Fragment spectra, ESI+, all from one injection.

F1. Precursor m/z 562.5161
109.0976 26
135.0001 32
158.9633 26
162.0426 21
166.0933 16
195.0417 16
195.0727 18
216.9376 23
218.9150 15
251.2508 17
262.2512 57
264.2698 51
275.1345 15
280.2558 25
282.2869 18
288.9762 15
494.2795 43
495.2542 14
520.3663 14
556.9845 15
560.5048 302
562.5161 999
Composition C36H68NO3+; not identified further. This scan alone may not settle the call. Observed at 576 s.

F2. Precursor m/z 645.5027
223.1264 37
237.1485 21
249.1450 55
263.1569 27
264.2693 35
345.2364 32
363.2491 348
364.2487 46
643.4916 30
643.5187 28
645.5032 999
Best ion formula, uncertain: C38H70NaO6+. This scan alone may not settle the call. Observed at 556 s.
Annotated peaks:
- 645.5032: C38H70NaO6+ precursor
- 363.2491: C20H36NaO4+
- 249.1450: C13H22NaO3+
- 237.1485: C14H21O3+

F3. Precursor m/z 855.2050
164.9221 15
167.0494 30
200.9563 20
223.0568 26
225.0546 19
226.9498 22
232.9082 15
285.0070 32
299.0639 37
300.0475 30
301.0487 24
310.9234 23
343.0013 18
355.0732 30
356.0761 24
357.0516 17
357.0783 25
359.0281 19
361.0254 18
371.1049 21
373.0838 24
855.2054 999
Best ion formula, uncertain: C42H40NaO18+. This scan alone may not settle the call. Observed at 561 s.
Annotated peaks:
- 855.2054: C42H40NaO18+ precursor
- 225.0546: C14H9O3+
- 223.0568: C9H12NaO5+
- 167.0494: C12H7O+

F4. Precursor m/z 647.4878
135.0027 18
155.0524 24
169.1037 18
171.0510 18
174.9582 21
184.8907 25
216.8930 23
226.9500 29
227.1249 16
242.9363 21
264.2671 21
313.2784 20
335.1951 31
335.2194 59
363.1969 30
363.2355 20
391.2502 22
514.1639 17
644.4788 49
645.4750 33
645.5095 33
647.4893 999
Best ion formula, uncertain: C37H68NaO7+. This scan alone may not settle the call. Observed at 524 s.

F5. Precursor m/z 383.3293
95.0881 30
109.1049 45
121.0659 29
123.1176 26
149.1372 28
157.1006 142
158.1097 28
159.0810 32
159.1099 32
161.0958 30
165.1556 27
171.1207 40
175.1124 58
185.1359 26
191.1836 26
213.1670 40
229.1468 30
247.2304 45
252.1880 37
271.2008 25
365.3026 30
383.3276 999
Best ion formula, uncertain: C27H43O+. This scan alone may not settle the call. Observed at 547 s.

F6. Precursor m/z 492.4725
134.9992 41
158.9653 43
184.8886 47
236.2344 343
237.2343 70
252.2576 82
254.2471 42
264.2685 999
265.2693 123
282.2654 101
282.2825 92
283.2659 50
Best ion formula, uncertain: C32H62NO2+. This ion alone may not settle the call. Observed at 538 s.
Annotated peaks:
- 264.2685: C18H34N+
- 254.2471: C16H32NO+

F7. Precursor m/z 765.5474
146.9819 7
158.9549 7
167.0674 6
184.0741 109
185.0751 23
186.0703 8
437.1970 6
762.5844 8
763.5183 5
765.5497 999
Best ion formula, uncertain: C43H78N2O7P+. This scan alone may not settle the call. Observed at 509 s.

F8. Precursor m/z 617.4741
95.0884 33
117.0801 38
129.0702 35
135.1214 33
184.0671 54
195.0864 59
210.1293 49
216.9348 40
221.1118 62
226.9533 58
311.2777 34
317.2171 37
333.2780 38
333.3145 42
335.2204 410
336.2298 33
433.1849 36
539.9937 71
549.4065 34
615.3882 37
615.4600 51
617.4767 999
Ion C36H66NaO6+, likely [M+Na]+ of C36H66O6; structure open. Likely class: Fatty Acyls. This scan alone may not settle the call. Observed at 515 s.
Annotated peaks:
- 617.4767: C36H66NaO6+ precursor
- 195.0864: C7H15O6+
- 129.0702: C10H9+

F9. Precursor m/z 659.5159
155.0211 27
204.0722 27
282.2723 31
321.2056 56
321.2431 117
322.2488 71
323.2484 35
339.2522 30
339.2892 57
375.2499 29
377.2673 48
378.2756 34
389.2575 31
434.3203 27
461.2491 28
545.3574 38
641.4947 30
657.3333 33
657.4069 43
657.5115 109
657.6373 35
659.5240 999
Composition C39H72NaO6+; not identified further. This scan alone may not settle the call. Observed at 555 s.

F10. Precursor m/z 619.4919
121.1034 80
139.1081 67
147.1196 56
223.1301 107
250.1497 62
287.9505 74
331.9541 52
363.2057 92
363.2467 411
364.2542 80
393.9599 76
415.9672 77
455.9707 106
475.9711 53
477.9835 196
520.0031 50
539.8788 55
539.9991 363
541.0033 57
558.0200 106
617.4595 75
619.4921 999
Best ion formula, uncertain: C38H67O6+. This scan alone may not settle the call. Much of the strong signal is not assigned to this ion. Observed at 556 s.

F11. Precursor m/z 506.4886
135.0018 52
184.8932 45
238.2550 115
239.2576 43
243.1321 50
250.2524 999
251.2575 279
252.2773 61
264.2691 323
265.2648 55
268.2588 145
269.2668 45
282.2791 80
Ion C33H64NO2+, likely [M+H-H2O]+ of C33H65NO3; structure open. This scan alone may not settle the call. Observed at 551 s.
Annotated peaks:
- 282.2791: C18H36NO+
- 264.2691: C18H34N+
- 250.2524: C17H32N+

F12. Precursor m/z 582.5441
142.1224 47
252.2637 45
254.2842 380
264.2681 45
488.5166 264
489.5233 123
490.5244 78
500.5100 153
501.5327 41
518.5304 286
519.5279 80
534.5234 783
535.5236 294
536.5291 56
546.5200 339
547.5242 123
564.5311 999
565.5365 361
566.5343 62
A weak lead: Cer 36:1;O3, C36H71NO4, [M+H]+. Observed at 517 s.
Annotated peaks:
- 564.5311: C36H70NO3+ (H2O lost)
- 546.5200: C36H68NO2+ (2 H2O lost)
- 534.5234: C35H68NO2+ (CH4O2 lost)
- 518.5304: C35H68NO+ (CH2O2 + H2O lost)
- 488.5166: C34H66N+ (C2H6O4 lost)
- 264.2681: C18H34N+
- 254.2842: C17H36N+
- 142.1224: C8H16NO+

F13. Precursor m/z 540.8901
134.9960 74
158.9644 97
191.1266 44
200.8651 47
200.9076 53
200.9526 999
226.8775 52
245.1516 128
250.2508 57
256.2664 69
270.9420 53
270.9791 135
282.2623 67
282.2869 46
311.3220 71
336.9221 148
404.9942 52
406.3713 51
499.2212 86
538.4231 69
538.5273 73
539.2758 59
Reads as inorganic or metal-containing ion. This scan alone may not settle the call. Observed at 528 s.

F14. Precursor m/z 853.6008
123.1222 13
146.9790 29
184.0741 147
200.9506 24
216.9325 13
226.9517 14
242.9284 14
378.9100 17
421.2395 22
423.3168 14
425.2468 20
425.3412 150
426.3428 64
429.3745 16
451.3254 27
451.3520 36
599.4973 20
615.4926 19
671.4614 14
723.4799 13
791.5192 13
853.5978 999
Best ion formula, uncertain: C47H86N2O9P+. Observed at 506 s.
Annotated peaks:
- 671.4614: C37H68O8P+
- 429.3745: C29H49O2+

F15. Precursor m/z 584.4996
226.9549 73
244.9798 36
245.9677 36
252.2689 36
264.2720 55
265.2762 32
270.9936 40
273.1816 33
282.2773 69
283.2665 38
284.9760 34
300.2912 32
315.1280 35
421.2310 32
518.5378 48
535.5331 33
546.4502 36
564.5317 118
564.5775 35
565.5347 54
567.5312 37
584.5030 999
Best ion formula, uncertain: C38H66NO3+. This scan alone may not settle the call. Observed at 548 s.

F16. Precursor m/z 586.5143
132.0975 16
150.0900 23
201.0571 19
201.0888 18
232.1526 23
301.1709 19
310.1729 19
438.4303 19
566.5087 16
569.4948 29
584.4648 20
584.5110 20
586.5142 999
Best ion formula, uncertain: C38H68NO3+. This scan alone may not settle the call. Observed at 568 s.

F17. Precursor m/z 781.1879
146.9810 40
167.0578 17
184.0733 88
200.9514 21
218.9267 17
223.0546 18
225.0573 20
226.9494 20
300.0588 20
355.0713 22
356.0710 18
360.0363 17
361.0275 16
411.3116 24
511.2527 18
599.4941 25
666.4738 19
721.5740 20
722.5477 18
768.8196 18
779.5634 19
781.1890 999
Reads as siloxane background ion. This scan alone may not settle the call. Observed at 539 s.

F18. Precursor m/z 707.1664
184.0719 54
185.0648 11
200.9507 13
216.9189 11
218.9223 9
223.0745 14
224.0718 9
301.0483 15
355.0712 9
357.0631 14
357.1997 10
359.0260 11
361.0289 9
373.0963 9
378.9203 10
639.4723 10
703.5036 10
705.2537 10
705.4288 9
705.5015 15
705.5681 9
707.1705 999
Reads as siloxane background ion. This scan alone may not settle the call. Observed at 516 s.

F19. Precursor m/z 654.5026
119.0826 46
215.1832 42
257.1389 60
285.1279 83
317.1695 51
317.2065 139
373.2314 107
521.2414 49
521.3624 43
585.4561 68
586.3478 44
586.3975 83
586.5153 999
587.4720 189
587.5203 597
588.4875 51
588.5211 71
Reads as inorganic or metal-containing ion. Observed at 570 s.

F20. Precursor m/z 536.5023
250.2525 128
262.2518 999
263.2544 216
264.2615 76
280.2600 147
A weak lead: Cer 34:2;O2, C34H65NO3, [M+H]+. Observed at 542 s.
Annotated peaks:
- 262.2518: C18H32N+
- 250.2525: C17H32N+

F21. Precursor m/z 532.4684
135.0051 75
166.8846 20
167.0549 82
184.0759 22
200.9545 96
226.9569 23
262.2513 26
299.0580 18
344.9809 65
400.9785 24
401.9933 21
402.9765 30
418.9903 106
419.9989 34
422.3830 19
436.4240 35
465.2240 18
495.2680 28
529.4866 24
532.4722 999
Best ion formula, uncertain: C34H62NO3+. This scan alone may not settle the call. Observed at 538 s.

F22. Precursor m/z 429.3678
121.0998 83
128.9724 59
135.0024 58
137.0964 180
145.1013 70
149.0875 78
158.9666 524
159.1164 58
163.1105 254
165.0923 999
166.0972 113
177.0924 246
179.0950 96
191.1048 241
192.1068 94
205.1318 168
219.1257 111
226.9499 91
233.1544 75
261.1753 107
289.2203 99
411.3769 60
Composition C29H49O2+; not identified further. This scan alone may not settle the call. Observed at 532 s.

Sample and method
Source given for the study: animalia
Mass spectrometer: maXis
Preparation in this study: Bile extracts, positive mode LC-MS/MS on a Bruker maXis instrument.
Sample metadata: method: positive mode LC-MS/MS, maXis; material: bile
Dataset: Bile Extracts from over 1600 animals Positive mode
Keywords: Bile Acids, Animals, Bile Salts
